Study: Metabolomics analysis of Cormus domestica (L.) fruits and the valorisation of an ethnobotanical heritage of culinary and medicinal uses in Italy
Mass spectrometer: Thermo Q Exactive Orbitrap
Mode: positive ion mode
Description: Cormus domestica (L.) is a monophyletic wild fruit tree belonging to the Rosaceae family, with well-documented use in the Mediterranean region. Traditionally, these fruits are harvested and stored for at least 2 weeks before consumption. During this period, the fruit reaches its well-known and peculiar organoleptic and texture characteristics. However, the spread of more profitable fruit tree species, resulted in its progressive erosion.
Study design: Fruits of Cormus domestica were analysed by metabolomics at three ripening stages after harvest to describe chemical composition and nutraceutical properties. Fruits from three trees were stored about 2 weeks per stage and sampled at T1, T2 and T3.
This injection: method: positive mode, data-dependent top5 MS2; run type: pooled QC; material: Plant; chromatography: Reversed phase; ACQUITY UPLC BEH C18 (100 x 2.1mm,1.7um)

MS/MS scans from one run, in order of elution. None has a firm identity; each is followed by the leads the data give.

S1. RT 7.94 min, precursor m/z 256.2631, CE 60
	55.0543[3%] <C4H7+>
	56.9651[1%]
	57.0701[12%] <C4H9+ (loss of C12H25NO)>
	67.0543[2%] <C5H7+ (loss of C11H27NO)>
	69.0697[4%] <C5H9+ (loss of C11H25NO)>
	71.0490[2%] <C4H7O+ (loss of C12H27N)>
	71.0854[2%] <C5H11+ (loss of C11H23NO)>
	74.0600[4%] <C3H8NO+ (loss of C13H26)>
	79.0537[1%] <C6H7+ (loss of C10H27NO)>
	80.0414[1%]
	81.0697[2%] <C6H9+ (loss of C10H25NO)>
	82.0734[1%]
	86.0597[1%] <C4H8NO+ (loss of C12H26)>
	88.0758[13%] <C4H10NO+ (loss of C12H24)>
	91.9213[1%]
	95.0857[2%] <C7H11+ (loss of C9H23NO)>
	97.1013[2%] <C7H13+ (loss of C9H21NO)>
	102.0915[7%] <C5H12NO+ (loss of C11H22)>
	105.0698[1%]
	116.1071[2%] <C6H14NO+ (loss of C10H20)>
	136.0219[1%]
	151.9348[1%]
	153.9781[5%]
	181.9729[12%]
	256.2636[100%] <precursor>
Result: Tentatively Palmitamide, CCCCCCCCCCCCCCCC(N)=O or a related isomer (C16H33NO, [M+H]+).
Possible structures for C16H33NO [M+H]+ (probability): Palmitamide, CCCCCCCCCCCCCCCC(N)=O (51%) | other (49%)

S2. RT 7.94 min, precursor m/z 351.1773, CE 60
	67.0542[11%] <C5H7+>
	69.0700[8%] <C5H9+>
	81.0702[11%] <C6H9+>
	91.0543[10%] <C7H7+>
	93.0700[11%] <C7H9+>
	95.0856[13%] <C7H11+>
	97.0649[13%] <C6H9O+>
	101.0598[11%] <C5H9O2+>
	123.0418[100%] <C5H8NaO2+>
	123.0799[22%] <C8H11O+>
	133.1024[10%]
	150.8074[10%]
	155.0604[14%]
	177.0892[22%] <C9H14NaO2+ (loss of C8H14O4)>
	253.1327[12%]
	277.1407[35%] <C14H22NaO4+ (loss of C3H6O2)>
	291.1568[11%] <C15H24NaO4+ (loss of C2H4O2)>
	351.1776[46%] <precursor>
Result: Ion formula probably C17H28NaO6+. The call may need more than this one scan.

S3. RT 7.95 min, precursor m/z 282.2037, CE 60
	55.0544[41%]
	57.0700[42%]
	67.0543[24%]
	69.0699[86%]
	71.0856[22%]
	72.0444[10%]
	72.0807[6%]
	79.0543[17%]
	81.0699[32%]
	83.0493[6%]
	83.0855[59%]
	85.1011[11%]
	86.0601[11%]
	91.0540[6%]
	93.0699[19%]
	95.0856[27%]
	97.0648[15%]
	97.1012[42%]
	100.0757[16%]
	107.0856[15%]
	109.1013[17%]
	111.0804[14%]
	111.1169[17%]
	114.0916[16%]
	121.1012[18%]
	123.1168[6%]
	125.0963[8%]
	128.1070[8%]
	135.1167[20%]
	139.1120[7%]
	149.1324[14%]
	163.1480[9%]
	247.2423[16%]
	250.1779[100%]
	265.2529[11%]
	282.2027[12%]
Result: Mass differences fit CH4O to 250.1779. Fragments with one fitting formula: 128.1070 C7H14NO+, 114.0916 C6H12NO+, 111.1169 C8H15+, 100.0757 C5H10NO+, 97.1012 C7H13+, 86.0601 C4H8NO+, 85.1011 C6H13+, 83.0855 C6H11+, 81.0699 C6H9+, 79.0543 C6H7+, 72.0807 C4H10N+, 72.0444 C3H6NO+, 71.0856 C5H11+, 69.0699 C5H9+, 67.0543 C5H7+, 57.0700 C4H9+, 55.0544 C4H7+. Formula: undetermined. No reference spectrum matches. The spectrum may be mixed.

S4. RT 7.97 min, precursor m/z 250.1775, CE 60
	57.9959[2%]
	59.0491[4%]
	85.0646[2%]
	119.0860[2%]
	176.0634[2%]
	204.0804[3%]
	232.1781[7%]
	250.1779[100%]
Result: Ion formula C13H25NNaO2+; adduct and structure open. Another ion of the same compound would help confirm this.

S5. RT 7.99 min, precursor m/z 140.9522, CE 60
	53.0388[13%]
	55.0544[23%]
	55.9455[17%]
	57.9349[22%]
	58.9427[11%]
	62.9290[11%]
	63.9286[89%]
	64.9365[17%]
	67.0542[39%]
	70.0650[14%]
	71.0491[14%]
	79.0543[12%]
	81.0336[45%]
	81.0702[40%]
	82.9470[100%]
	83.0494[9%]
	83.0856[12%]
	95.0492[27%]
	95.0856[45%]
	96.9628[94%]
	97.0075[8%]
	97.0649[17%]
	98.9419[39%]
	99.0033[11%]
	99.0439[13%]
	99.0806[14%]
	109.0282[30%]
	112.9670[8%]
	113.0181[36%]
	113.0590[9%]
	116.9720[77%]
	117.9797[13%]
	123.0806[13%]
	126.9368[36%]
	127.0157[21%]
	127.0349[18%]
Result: Mass differences fit C2H2O to 98.9419, CO2 to 96.9628. Formula: undetermined. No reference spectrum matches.

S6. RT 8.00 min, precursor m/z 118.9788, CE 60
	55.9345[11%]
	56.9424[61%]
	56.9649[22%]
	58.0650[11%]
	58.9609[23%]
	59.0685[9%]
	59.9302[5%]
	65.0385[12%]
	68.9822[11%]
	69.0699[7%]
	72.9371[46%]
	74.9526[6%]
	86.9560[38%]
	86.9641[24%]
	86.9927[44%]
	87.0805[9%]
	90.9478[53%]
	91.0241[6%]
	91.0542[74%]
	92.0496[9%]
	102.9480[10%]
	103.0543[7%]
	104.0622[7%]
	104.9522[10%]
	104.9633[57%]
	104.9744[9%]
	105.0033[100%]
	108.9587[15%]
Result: Likely inorganic or metal-containing ion.

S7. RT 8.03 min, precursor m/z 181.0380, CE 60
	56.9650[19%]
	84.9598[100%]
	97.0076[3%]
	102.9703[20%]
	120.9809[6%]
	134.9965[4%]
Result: Likely inorganic or metal-containing ion. The spectrum may be mixed.

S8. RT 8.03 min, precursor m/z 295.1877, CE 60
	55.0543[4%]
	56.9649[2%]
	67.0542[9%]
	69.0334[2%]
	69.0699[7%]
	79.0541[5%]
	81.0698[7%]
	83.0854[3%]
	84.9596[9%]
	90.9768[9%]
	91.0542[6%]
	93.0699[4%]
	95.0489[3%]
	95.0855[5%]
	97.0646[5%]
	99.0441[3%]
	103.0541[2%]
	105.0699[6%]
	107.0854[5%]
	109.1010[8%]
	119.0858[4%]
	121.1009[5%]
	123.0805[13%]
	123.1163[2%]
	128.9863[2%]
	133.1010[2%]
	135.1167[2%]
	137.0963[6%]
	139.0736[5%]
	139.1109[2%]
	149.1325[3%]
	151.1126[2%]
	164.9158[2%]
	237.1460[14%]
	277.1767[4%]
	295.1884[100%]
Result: Mass differences fit H2O to 277.1767. Fragments with one fitting formula: 109.1010 C8H13+, 99.0441 C5H7O2+, 97.0646 C6H9O+, 95.0855 C7H11+, 95.0489 C6H7O+, 93.0699 C7H9+, 91.0542 C7H7+, 83.0854 C6H11+, 81.0698 C6H9+, 79.0541 C6H7+, 69.0699 C5H9+, 69.0334 C4H5O+, 67.0542 C5H7+, 55.0543 C4H7+. Formula: undetermined. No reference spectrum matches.

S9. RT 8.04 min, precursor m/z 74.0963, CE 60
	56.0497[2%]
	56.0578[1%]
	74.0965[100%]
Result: Ion formula C4H12N+; adduct and structure open. Possibly formed in the source.

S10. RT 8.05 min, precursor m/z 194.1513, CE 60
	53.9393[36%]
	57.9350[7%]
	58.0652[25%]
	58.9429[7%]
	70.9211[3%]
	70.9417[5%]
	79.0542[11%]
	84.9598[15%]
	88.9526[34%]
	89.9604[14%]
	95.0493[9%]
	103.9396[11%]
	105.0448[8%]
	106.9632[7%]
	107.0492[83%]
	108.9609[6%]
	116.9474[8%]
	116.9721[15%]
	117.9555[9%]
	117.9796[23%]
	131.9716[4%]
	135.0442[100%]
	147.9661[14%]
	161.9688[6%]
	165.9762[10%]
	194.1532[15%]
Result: Ion formula C10H21NNaO+; adduct and structure open. Another ion of the same compound would help confirm this. Much of the strong signal is not assigned to this ion.

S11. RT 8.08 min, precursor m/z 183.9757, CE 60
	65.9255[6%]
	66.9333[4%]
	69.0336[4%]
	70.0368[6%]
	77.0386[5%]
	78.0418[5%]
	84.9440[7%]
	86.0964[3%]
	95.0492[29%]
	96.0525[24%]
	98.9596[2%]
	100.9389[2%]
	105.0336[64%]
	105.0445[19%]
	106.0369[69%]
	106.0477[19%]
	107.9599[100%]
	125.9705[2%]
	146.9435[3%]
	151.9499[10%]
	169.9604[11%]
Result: Likely inorganic or metal-containing ion. This scan alone may not settle the call.

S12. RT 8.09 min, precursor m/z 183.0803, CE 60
	57.0336[2%]
	61.0285[2%]
	69.0335[13%] <C4H5O+ (loss of C9H6)>
	77.0386[11%] <C6H5+ phenyl>
	83.0491[4%]
	85.0284[4%]
	95.0492[45%] <C6H7O+ (loss of C7H4)>
	105.0336[100%] <C7H5O+ benzoyl>
	105.0444[29%]
	111.0440[2%]
	129.0546[2%]
	183.0804[10%] <precursor>
Result: [M+H]+ of C13H10O, probably Benzophenone, O=C(c1ccccc1)c1ccccc1. The spectrum may be mixed.
Possible structures for C13H10O [M+H]+ (probability): Benzophenone, O=C(c1ccccc1)c1ccccc1 (71%) | C=C1C=CC=C1C(=O)c1ccccc1 (in silico) (3%) | other (26%)

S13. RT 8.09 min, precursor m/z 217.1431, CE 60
	53.0388[5%] <C4H5+ (loss of C7H16O4)>
	55.0180[9%] <C3H3O+ (loss of C8H18O3)>
	55.0544[99%] <C4H7+ (loss of C7H14O4)>
	57.0338[3%]
	57.9349[5%]
	58.9426[7%]
	58.9605[3%]
	59.0493[6%] <C3H7O+ (loss of C8H14O3)>
	67.0543[20%] <C5H7+ (loss of C6H14O4)>
	69.0336[11%] <C4H5O+ (loss of C7H16O3)>
	69.0699[24%] <C5H9+ (loss of C6H12O4)>
	73.0648[5%] <C4H9O+ (loss of C7H12O3)>
	79.0543[40%] <C6H7+ (loss of C5H14O4)>
	80.9479[15%]
	81.0699[21%] <C6H9+ (loss of C5H12O4)>
	83.0492[9%] <C5H7O+ (loss of C6H14O3)>
	83.0855[59%] <C6H11+ (loss of C5H10O4)>
	90.9767[3%]
	91.0543[14%] <C7H7+ (loss of C4H14O4)>
	93.0700[12%] <C7H9+ (loss of C4H12O4)>
	95.0492[4%] <C6H7O+ (loss of C5H14O3)>
	97.1013[98%] <C7H13+ (loss of C4H8O4)>
	105.0700[6%] <C8H9+ (loss of C3H12O4)>
	107.0857[32%] <C8H11+ (loss of C3H10O4)>
	111.0448[5%] <C6H7O2+ (loss of C5H14O2)>
	111.0806[5%] <C7H11O+ (loss of C4H10O3)>
	116.9721[19%]
	117.9798[21%]
	125.0962[100%] <C8H13O+ (loss of C3H8O3)>
	135.0804[17%] <C9H11O+ (loss of C2H10O3)>
	153.0910[17%] <C9H13O2+ (loss of C2H8O2)>
	157.1228[8%] <C9H17O2+ (loss of C2H4O2)>
	161.9701[6%]
	173.0814[3%]
	185.0426[6%]
	203.1277[35%] <C10H19O4+ (loss of CH2)>
Result: Tentatively the lipid MG 8:0;O (C11H22O5, [M+H-H2O]+).

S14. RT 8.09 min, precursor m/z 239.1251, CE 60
	55.0543[22%] <C4H7+ (loss of C7H13NaO4)>
	57.0700[13%] <C4H9+ (loss of C7H11NaO4)>
	67.0542[48%] <C5H7+ (loss of C6H13NaO4)>
	69.0700[32%] <C5H9+ (loss of C6H11NaO4)>
	79.0543[33%] <C6H7+ (loss of C5H13NaO4)>
	81.0699[54%] <C6H9+ (loss of C5H11NaO4)>
	83.0491[17%] <C5H7O+ (loss of C6H13NaO3)>
	85.0283[14%] <C4H5O2+ (loss of C7H15NaO2)>
	85.0649[32%] <C5H9O+ (loss of C6H11NaO3)>
	89.0597[28%] <C4H9O2+ (loss of C7H11NaO2)>
	90.9767[18%]
	91.0541[50%] <C7H7+ (loss of C4H13NaO4)>
	93.0698[40%] <C7H9+ (loss of C4H11NaO4)>
	95.0494[21%] <C6H7O+ (loss of C5H13NaO3)>
	95.0856[62%] <C7H11+ (loss of C4H9NaO4)>
	97.0649[13%] <C6H9O+ (loss of C5H11NaO3)>
	105.0702[36%] <C8H9+ (loss of C3H11NaO4)>
	107.0856[43%] <C8H11+ (loss of C3H9NaO4)>
	109.0649[24%] <C7H9O+ (loss of C4H11NaO3)>
	109.1012[52%] <C8H13+ (loss of C3H7NaO4)>
	119.0857[30%] <C9H11+ (loss of C2H9NaO4)>
	121.1013[53%] <C9H13+ (loss of C2H7NaO4)>
	123.0806[85%] <C8H11O+ (loss of C3H9NaO3)>
	123.1169[17%] <C9H15+ (loss of C2H5NaO4)>
	133.1014[20%] <C10H13+ (loss of CH7NaO4)>
	135.1167[35%] <C10H15+ (loss of CH5NaO4)>
	137.0600[29%] <C8H9O2+ (loss of C3H11NaO2)>
	137.0967[19%] <C9H13O+ (loss of C2H7NaO3)>
	139.1122[19%] <C9H15O+ (loss of C2H5NaO3)>
	151.0748[13%] <C9H11O2+ (loss of C2H9NaO2)>
	175.1488[16%]
	179.1432[72%]
	181.0835[13%] <C8H14NaO3+ (loss of C3H6O)>
	193.1593[23%]
	221.1539[60%]
	239.1254[100%] <precursor>
Result: Ion C11H20NaO4+, likely [M+Na]+ of C11H20O4; structure open.
Possible structures for C11H20O4 [M+Na]+ (probability): Undecanedioic acid, O=C(O)CCCCCCCCCC(=O)O (11%) | other (89%)

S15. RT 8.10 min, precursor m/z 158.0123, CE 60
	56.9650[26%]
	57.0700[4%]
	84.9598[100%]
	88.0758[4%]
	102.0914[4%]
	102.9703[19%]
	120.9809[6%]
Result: Likely inorganic or metal-containing ion. The spectrum may be mixed.
